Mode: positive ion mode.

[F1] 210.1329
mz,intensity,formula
106.0866,999,C4H12NO2+ (loss of C4H8O3)
88.0749,945,C4H10NO+ (loss of C4H10O4)
70.0611,545,
57.0336,214,C3H5O+ (loss of C5H15NO4)
118.0867,214,C5H12NO2+ (loss of C3H8O3)
42.0352,107,
44.0495,107,C2H6N+ (loss of C6H14O5)
57.0400,107,
41.0390,54,C3H5+ (loss of C5H15NO5)
43.0517,54,
45.0323,54,C2H5O+ (loss of C6H15NO4)
74.0641,54,
100.0765,54,C5H10NO+ (loss of C3H10O4)
118.0943,54,
Result: Likely bis-tris, OCCN(CCO)C(CO)(CO)CO (C8H19NO5, [M+H]+). Likely class: Organonitrogen compounds. (p = 0.76). Eluted at 2.6 min.
Candidates for C8H19NO5 [M+H]+, with the chance of each: bis-tris, OCCN(CCO)C(CO)(CO)CO (0.76); not listed (0.24)

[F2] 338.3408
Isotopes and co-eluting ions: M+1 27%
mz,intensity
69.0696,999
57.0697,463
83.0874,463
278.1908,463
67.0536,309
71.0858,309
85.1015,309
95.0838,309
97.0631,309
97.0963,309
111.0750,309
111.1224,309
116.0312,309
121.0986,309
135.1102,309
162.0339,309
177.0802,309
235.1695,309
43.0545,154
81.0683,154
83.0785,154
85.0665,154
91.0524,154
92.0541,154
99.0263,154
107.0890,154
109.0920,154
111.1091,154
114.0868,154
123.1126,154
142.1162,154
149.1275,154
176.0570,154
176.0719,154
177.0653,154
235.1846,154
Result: Ion formula probably C22H44NO+. Much of the strong signal is not assigned to this ion. Eluted at 2.6 min.

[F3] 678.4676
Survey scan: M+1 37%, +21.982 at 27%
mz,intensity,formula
184.0724,999,C5H15NO4P+
678.4666,657,precursor
186.0796,87,
185.0785,43,
Result: Probably PC 27:1;O, C35H68NO9P, as [M+H]+. (p = 0.71). Eluted at 2.6 min.

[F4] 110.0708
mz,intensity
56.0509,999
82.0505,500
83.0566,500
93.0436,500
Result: C5H8N3+; most likely C5H7N3 as [M+H]+. No structure assigned. Eluted at 2.6 min.

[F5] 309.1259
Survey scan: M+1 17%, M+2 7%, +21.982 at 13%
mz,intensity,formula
128.0538,999,C6H10NS+ (loss of C9H11NO3)
174.0582,651,C7H12NO2S+ (loss of C8H9NO)
136.0723,151,
59.0634,113,
91.0550,113,C7H7+ benzyl/tropylium
100.0370,113,
146.0614,113,
263.1190,113,C14H19N2OS+ (loss of CH2O2)
58.9922,75,
87.0216,75,
162.0892,75,
177.0988,75,
Result: Likely benzylpenilloic acid, CC1(C)SC(CNC(=O)Cc2ccccc2)NC1C(=O)O (C15H20N2O3S, [M+H]+). Likely class: Carboxylic acids and derivatives. (p = 0.76). Eluted at 2.6 min.
Candidates for C15H20N2O3S [M+H]+, with the chance of each: benzylpenilloic acid, CC1(C)SC(CNC(=O)Cc2ccccc2)NC1C(=O)O (0.76); not listed (0.24)

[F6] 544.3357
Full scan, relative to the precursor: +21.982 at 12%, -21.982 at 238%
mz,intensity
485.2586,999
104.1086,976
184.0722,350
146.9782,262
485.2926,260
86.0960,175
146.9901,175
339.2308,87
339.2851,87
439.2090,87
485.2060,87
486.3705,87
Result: Composition C26H52NNaO7P+; not identified further. A better scan would help confirm this. Much of the strong signal is not assigned to this ion. Eluted at 2.6 min.

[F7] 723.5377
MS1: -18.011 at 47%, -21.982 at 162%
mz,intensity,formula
723.5344,999,precursor
664.4691,374,C36H68NNaO6P+ (loss of C3H9N)
664.4437,209,
184.0760,158,C12H10NO+
540.5007,158,
86.0999,105,
599.4766,105,
664.4075,105,
664.5089,105,C39H71NO5P+ (loss of H6NNaO)
540.4517,53,
577.5207,53,
599.5351,53,
701.5688,53,
Result: Probably SM 34:2;O2, C39H77N2O6P, as [M+Na]+. This ion alone may not settle the call. (p = 0.75). Eluted at 2.6 min.

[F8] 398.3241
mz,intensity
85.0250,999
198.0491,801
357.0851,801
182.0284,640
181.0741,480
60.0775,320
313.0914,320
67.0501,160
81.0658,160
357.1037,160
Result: Composition C23H44NO4+; not identified further. A better scan would help confirm this. Much of the strong signal is not assigned to this ion. Eluted at 2.6 min.

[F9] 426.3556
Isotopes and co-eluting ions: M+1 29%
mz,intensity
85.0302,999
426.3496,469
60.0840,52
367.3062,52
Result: Composition C25H48NO4+; not identified further. A better scan would help confirm this. Much of the strong signal is not assigned to this ion. Eluted at 2.6 min.

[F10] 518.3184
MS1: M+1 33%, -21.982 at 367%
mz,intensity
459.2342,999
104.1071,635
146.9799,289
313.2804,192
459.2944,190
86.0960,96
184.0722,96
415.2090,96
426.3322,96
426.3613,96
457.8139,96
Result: Ion formula probably C24H50NNaO7P+. A better scan would help confirm this. Eluted at 2.6 min.

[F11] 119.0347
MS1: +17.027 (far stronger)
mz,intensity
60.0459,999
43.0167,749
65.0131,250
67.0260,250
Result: Composition C5H3N4+; not identified further. A better scan would help confirm this. Much of the strong signal is not assigned to this ion. Eluted at 2.6 min.

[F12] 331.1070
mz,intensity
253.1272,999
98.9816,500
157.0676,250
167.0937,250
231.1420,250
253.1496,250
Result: Composition C15H20N2NaO3S+; not identified further. This ion alone may not settle the call. Much of the strong signal is not assigned to this ion. Eluted at 2.7 min.

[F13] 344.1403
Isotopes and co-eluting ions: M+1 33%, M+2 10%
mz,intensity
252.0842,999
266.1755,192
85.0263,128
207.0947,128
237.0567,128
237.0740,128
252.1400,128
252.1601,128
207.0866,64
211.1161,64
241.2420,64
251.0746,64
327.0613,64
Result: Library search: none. Tentative formulas, best first: C18H22N3O2S+ (84% of fragment height). Eluted at 2.7 min.

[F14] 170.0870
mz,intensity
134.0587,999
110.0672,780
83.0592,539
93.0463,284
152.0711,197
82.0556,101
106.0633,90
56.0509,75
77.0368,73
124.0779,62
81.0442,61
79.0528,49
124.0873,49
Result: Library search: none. No formula scored well. Precursor loses C2H4O2 to 110.0672. Eluted at 2.7 min.

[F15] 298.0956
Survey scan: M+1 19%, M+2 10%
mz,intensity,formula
136.0559,999,
61.0112,295,C2H5S+
87.0452,295,
75.0225,148,
87.0374,148,
88.0181,148,
97.0284,148,C5H5O2+
116.0538,148,C5H10NS+ (loss of C6H6N4O3)
Result: [M+H]+ of C11H15N5O3S; probably 5'-methylthioadenosine, CSCC1OC(n2cnc3c(N)ncnc32)C(O)C1O or a near isomer. A better scan would help confirm this. (p = 0.71). Eluted at 2.7 min.
Candidates for C11H15N5O3S [M+H]+, with the chance of each: 5'-methylthioadenosine, CSCC1OC(n2cnc3c(N)ncnc32)C(O)C1O (0.40); not listed (0.60)

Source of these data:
Organism: Homo sapiens
Acquired on: ABI Sciex 6600 TripleTOF
Sample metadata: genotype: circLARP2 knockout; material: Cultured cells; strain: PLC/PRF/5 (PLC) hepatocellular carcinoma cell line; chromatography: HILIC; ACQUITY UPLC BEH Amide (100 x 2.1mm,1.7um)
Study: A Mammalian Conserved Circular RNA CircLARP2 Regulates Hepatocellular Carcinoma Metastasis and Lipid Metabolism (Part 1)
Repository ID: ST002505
